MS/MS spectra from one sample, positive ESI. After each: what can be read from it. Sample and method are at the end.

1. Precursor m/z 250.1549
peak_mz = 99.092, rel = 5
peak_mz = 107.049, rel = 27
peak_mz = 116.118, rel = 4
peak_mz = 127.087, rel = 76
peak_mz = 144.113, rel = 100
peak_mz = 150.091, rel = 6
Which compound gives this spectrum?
Fragments with one fitting formula: 144.113 C6H14N3O+, 127.087 C6H11N2O+, 107.049 C7H7O+. Eluted at 128 s.

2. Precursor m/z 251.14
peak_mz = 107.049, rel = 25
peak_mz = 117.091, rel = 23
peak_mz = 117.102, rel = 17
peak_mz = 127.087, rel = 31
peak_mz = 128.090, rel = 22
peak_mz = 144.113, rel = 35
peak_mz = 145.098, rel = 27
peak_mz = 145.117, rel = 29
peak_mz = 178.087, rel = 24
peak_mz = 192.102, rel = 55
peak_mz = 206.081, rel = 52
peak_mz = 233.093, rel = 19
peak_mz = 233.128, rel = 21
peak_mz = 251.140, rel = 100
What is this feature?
Fragments with one fitting formula: 144.113 C6H14N3O+, 127.087 C6H11N2O+, 117.102 C5H13N2O+, 117.091 C6H13O2+, 107.049 C7H7O+. Eluted at 132 s.

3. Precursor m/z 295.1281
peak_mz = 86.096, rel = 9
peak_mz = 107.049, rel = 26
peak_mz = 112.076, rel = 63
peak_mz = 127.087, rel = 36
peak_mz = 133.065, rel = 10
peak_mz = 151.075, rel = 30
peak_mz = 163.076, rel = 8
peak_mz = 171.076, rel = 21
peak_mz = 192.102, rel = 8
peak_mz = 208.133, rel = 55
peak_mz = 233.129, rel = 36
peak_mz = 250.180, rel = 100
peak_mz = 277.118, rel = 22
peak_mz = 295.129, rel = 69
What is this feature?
Fragments with one fitting formula: 171.076 C7H11N2O3+, 107.049 C7H7O+, 86.096 C5H12N+. Eluted at 133 s.

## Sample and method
Source given for the study: environmental samples
Instrument: Q Exactive
Preparation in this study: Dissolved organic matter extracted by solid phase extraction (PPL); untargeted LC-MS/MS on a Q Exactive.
Study design: Coral reef dissolved organic matter was extracted from incubation experiments in Hawaii and analysed by untargeted LC-MS/MS. The design likely compares incubations with different benthic organisms and water sources.
Extract: solid phase extraction PPL
Material: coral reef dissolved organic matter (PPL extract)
Setting: coral reef incubation experiment
Title: Coral reef DOM - REACTOME Hawaii 2017
MassIVE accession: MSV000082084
